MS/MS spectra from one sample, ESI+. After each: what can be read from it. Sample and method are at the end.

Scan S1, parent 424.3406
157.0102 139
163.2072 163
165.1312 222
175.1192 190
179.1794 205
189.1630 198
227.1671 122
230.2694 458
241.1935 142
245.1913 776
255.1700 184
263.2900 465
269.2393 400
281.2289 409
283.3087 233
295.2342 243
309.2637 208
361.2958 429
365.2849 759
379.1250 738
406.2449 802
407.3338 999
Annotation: Tentative composition C25H46NO4+. A better scan would help confirm this. Some main peaks are unassigned, so the spectrum may be mixed. tR 14.0 min.

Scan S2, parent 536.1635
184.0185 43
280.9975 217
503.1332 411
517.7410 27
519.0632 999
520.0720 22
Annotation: Likely siloxane background ion. A better scan would help confirm this. Estimated probability 0.93. tR 14.0 min.

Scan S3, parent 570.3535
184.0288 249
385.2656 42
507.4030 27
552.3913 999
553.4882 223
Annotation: Composition C30H53NO7P+; not identified further. A better scan would help confirm this. Some main peaks are unassigned, so the spectrum may be mixed. tR 14.1 min.

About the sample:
Organism: Mus musculus
Mass spectrometer: LTQ Orbitrap Velos
Time: 1 days
Material: lung
Method: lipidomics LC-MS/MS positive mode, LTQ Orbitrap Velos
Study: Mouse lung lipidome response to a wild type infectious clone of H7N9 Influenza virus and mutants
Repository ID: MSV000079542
